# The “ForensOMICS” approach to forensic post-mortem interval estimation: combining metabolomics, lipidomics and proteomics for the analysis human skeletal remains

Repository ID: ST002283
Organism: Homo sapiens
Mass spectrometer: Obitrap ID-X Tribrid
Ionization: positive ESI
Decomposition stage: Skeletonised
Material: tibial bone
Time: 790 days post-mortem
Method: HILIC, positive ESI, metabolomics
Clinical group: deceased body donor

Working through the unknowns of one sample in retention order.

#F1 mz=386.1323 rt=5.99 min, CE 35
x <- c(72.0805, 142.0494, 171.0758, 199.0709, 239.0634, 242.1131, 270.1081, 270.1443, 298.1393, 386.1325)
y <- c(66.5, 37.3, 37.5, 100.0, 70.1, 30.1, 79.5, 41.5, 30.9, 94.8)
ann <- c("C4H10N+", "C6H8NO3+", "C7H11N2O3+", "C8H11N2O4+ (C9H10NNaO2 lost)", "C8H12N2NaO5+ (C9H9NO lost)", "C10H16N3O4+ (C7H5NaO2 lost)", NA, NA, NA, "precursor")
Assignment: Ion C17H21N3NaO6+, likely [M+Na]+ of C17H21N3O6; structure open. This ion alone may not settle the call. The spectrum may be mixed.

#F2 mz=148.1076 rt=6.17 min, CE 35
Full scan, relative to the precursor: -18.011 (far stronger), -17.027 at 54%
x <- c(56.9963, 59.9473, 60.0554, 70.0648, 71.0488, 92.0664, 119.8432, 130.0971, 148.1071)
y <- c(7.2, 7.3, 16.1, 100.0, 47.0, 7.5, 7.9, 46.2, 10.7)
ann <- c("C2HO2+ (C3H13N3 lost)", NA, NA, "C4H8N+ (CH6N2O2 lost)", "C4H7O+ (CH7N3O lost)", NA, NA, "C5H12N3O+ (H2O lost)", "precursor")
Assignment: [M+H]+ of C5H13N3O2, probably 2-(4,4-dihydroxybutyl)guanidine, NC(N)=NCCCC(O)O. Class: Organonitrogen compounds.
Chance of each structure for C5H13N3O2 [M+H]+: 2-(4,4-dihydroxybutyl)guanidine, NC(N)=NCCCC(O)O 70%; none of these 30%

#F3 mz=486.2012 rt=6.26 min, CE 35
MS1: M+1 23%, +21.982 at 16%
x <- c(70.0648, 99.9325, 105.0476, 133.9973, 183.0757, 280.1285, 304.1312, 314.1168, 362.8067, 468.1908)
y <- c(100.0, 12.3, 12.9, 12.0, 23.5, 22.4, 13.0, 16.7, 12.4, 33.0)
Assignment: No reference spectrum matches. Ranked ion formulas (unconfirmed): C28H28N3O5+ 0.74. The first would be C28H27N3O5 as [M+H]+. Assuming C28H28N3O5+: main product ions: 468.1908 C28H26N3O4+, 314.1168 C21H16NO2+, 304.1312 C20H18NO2+, 280.1285 C13H18N3O4+, 183.0757 C8H11N2O3+, 70.0648 C4H8N+. Precursor loses H2O to 468.1908.

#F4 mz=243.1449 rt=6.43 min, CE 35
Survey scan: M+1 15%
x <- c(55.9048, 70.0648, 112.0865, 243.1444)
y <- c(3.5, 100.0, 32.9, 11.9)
ann <- c(NA, "C4H8N+ (C6H11N3O3 lost)", "C5H10N3+ (C5H9NO3 lost)", "precursor")
Assignment: Ion formula probably C10H19N4O3+.

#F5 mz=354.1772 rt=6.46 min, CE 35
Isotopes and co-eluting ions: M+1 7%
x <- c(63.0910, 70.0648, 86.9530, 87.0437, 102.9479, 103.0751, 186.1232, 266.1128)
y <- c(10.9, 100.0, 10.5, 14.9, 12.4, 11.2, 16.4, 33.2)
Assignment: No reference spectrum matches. Formula: undetermined.

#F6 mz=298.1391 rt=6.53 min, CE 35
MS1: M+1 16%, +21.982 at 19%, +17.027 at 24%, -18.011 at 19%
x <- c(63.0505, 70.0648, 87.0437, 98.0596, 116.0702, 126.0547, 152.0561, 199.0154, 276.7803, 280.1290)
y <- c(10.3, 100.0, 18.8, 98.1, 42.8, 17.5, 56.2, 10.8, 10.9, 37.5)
ann <- c(NA, "C4H8N+", "C4H7O2+", "C5H8NO+", "C5H10NO2+ (C8H10N2O3 lost)", "C6H8NO2+ (C7H12N2O3 lost)", NA, NA, NA, "C13H18N3O4+ (H2O lost)")
Assignment: Ion formula probably C13H20N3O5+.

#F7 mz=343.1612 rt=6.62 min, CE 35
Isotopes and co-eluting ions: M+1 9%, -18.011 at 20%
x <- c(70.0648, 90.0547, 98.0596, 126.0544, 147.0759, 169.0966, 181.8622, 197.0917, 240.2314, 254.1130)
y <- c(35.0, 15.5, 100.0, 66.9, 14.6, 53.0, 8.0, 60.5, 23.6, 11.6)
ann <- c("C4H8N+", "C3H8NO2+", "C5H8NO+", "C6H8NO2+", "C5H11N2O3+ (C9H12N2O3 lost)", "C8H13N2O2+ (C6H10N2O4 lost)", NA, "C9H13N2O3+ (C5H10N2O3 lost)", NA, "C11H16N3O4+ (C3H7NO2 lost)")
Assignment: Ion formula probably C14H23N4O6+. This scan alone may not settle the call.

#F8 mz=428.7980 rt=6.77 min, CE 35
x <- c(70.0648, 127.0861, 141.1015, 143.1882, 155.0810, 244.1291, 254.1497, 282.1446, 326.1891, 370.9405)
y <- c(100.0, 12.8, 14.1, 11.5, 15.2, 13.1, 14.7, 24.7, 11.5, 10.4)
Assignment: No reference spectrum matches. Formula: undetermined. The spectrum may be mixed.
